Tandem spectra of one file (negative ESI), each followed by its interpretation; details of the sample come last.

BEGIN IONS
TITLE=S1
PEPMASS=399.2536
216.911 2
271.207 2 C19H27O-
299.201 5 C20H27O2-
300.217 4
308.720 3
318.220 3 C20H30O3-•
399.254 100 precursor
END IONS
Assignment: Tentative composition C25H35O4-. Observed at 2.2 min. CE 20.
Structure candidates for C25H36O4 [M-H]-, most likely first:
CCC(COC(=O)C=C(C)C=CC=C(C)C=CC1=C(C)CCCC1(C)C)C(=O)O: 0.07
CC(C=CC1=C(C)CCCC1(C)C)=CC=CC(C)=CC(=O)OCC(C)(C)C(=O)O: 0.04
something else: 0.89

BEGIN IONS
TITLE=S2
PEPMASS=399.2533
101.056 2
299.201 11 C20H27O2-
300.220 2
355.052 2
399.253 100 precursor
END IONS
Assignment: Tentative composition C25H35O4-. A better scan would help confirm this. Observed at 2.2 min. CE 20.
Structure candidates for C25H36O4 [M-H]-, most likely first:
C=C1CCC2OC2(C)C(OC(=O)C=C(C)C)C=CC(C)(CCC=C(C)C)CC1=O: 0.08
C=C1CC23CCC(C(=C)C)C(C)(CCC(=O)O)C2CCC1C3OC(=O)C(C)=CC: 0.04
something else: 0.88

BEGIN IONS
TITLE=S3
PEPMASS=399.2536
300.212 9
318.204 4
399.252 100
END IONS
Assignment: Tentative composition C25H35O4-. A better scan would help confirm this. Observed at 2.2 min. CE 20.

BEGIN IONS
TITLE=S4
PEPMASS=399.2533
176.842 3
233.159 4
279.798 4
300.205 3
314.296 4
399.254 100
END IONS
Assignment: Tentative composition C25H35O4-. A better scan would help confirm this. Observed at 2.2 min. CE 20.

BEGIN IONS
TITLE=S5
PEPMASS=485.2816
172.987 1
205.154 1
207.127 3
280.121 3 C15H21O3P-•
280.146 1
357.124 1 C20H22O4P-
405.264 1
413.192 1
421.313 9
422.321 1
428.209 2
429.211 1
430.204 1
453.214 1
454.207 1
455.244 1
469.253 15 C28H38O4P- (loss of CH4)
470.236 1
470.272 2
471.249 1
485.284 100 precursor
END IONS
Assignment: Tentatively CC(C)(C)c1cc2c(c(C(C)(C)C)c1)OP(=O)(O)Oc1c(cc(C(C)(C)C)cc1C(C)(C)C)C2 (C29H43O4P, [M-H]-). A better scan would help confirm this. Observed at 1.8 min. CE 20.
Structure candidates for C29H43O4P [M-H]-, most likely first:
CC(C)(C)c1cc2c(c(C(C)(C)C)c1)OP(=O)(O)Oc1c(cc(C(C)(C)C)cc1C(C)(C)C)C2: 0.58
something else: 0.42

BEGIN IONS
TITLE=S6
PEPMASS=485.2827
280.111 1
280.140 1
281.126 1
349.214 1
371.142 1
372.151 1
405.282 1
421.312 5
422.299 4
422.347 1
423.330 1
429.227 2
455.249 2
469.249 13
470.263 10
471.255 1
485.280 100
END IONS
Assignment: Tentative composition C29H42O4P-. A better scan would help confirm this. Observed at 1.8 min. CE 20.

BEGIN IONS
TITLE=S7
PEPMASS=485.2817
280.122 3 C15H21O3P-•
281.122 1
349.219 1
413.186 1 C24H30O4P- (loss of C5H12)
421.315 4
422.313 2
429.220 1
469.250 23 C28H38O4P- (loss of CH4)
470.257 2 C28H39O4P-•
470.289 1
471.253 1
471.756 1
485.285 100 precursor
END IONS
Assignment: Tentatively CC(C)(C)c1cc2c(c(C(C)(C)C)c1)OP(=O)(O)Oc1c(cc(C(C)(C)C)cc1C(C)(C)C)C2 (C29H43O4P, [M-H]-). A better scan would help confirm this. Observed at 1.8 min. CE 20.
Structure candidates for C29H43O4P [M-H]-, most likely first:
CC(C)(C)c1cc2c(c(C(C)(C)C)c1)OP(=O)(O)Oc1c(cc(C(C)(C)C)cc1C(C)(C)C)C2: 0.58
something else: 0.42

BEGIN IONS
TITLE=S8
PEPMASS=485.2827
280.121 2 C15H21O3P-•
280.138 2
421.281 1
421.308 2
422.309 1
427.209 1
428.210 1
429.214 1
454.235 1
469.250 16 C28H38O4P- (loss of CH4)
470.236 9
483.345 1
485.282 100 precursor
END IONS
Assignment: Tentatively CC(C)(C)c1cc2c(c(C(C)(C)C)c1)OP(=O)(O)Oc1c(cc(C(C)(C)C)cc1C(C)(C)C)C2 (C29H43O4P, [M-H]-). A better scan would help confirm this. Observed at 1.8 min. CE 20.
Structure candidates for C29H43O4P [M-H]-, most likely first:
CC(C)(C)c1cc2c(c(C(C)(C)C)c1)OP(=O)(O)Oc1c(cc(C(C)(C)C)cc1C(C)(C)C)C2: 0.58
something else: 0.42

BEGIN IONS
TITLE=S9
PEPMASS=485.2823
251.026 1
267.100 1
280.123 3 C15H21O3P-•
280.147 1
281.128 1
290.704 1
349.222 1
371.142 1 C21H24O4P-
399.169 1
405.275 2
413.192 1
414.195 1
421.293 1
421.319 1
422.309 1
428.208 1
429.175 1
429.214 2
455.238 2
467.266 1
469.249 15 C28H38O4P- (loss of CH4)
470.257 4 C28H39O4P-•
471.255 2
471.313 1
485.281 100 precursor
END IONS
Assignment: Tentatively CC(C)(C)c1cc2c(c(C(C)(C)C)c1)OP(=O)(O)Oc1c(cc(C(C)(C)C)cc1C(C)(C)C)C2 (C29H43O4P, [M-H]-). A better scan would help confirm this. Observed at 1.8 min. CE 20.
Structure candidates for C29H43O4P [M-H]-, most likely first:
CC(C)(C)c1cc2c(c(C(C)(C)C)c1)OP(=O)(O)Oc1c(cc(C(C)(C)C)cc1C(C)(C)C)C2: 0.58
something else: 0.42

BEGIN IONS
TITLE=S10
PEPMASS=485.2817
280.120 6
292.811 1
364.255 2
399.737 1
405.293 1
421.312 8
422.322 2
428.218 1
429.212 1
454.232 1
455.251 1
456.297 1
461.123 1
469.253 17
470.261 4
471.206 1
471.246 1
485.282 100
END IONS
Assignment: Tentative composition C29H42O4P-. A better scan would help confirm this. Observed at 1.8 min. CE 20.

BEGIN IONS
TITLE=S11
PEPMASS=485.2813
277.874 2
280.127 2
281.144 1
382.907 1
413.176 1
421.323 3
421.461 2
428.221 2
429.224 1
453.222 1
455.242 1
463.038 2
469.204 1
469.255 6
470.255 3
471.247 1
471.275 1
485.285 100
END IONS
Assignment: Tentative composition C29H42O4P-. A better scan would help confirm this. Observed at 1.8 min. CE 20.

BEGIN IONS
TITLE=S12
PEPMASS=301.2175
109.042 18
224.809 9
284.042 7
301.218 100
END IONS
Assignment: Tentative composition C20H29O2-. Observed at 2.6 min. CE 20.

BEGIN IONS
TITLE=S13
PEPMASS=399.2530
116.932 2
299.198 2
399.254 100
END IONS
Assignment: Tentative composition C25H35O4-. A better scan would help confirm this. Observed at 2.2 min. CE 20.

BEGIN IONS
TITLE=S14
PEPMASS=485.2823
280.124 2 C15H21O3P-•
372.159 1
413.188 2 C24H30O4P- (loss of C5H12)
421.282 1
421.310 3
422.306 1
428.206 1
429.222 2
455.258 1
469.249 14 C28H38O4P- (loss of CH4)
470.257 8 C28H39O4P-•
471.239 1
485.280 100 precursor
END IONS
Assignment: Tentatively CC(C)(C)c1cc2c(c(C(C)(C)C)c1)OP(=O)(O)Oc1c(cc(C(C)(C)C)cc1C(C)(C)C)C2 (C29H43O4P, [M-H]-). A better scan would help confirm this. Observed at 1.8 min. CE 20.
Structure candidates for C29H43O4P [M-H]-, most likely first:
CC(C)(C)c1cc2c(c(C(C)(C)C)c1)OP(=O)(O)Oc1c(cc(C(C)(C)C)cc1C(C)(C)C)C2: 0.58
something else: 0.42

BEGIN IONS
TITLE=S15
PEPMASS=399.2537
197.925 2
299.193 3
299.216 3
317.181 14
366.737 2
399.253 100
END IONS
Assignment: Tentative composition C25H35O4-. A better scan would help confirm this. Observed at 2.2 min. CE 20.

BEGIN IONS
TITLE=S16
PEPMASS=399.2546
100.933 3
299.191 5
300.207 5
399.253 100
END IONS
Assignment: Tentative composition C25H35O4-. A better scan would help confirm this. Observed at 2.2 min. CE 20.

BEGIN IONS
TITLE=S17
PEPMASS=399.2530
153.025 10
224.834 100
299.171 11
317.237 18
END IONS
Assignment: Tentative composition C25H35O4-. A better scan would help confirm this. Observed at 2.2 min. CE 20.

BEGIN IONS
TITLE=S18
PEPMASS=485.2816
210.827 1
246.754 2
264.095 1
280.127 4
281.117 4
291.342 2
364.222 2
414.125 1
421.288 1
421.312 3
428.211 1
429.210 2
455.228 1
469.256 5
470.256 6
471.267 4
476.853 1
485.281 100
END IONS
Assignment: Tentative composition C29H42O4P-. A better scan would help confirm this. Observed at 1.8 min. CE 20.

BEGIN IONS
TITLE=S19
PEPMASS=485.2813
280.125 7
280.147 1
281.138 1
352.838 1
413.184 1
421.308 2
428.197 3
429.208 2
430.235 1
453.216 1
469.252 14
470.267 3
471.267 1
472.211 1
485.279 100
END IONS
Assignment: Tentative composition C29H42O4P-. A better scan would help confirm this. Observed at 1.8 min. CE 20.

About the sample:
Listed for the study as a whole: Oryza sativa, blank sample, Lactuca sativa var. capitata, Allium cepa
MS platform: Waters Xevo G2 Q-Tof
Sample metadata: tissue: leaf, stem; cultivar: Coconut ice; growth med: soil (promix and vermiculite)
Dataset: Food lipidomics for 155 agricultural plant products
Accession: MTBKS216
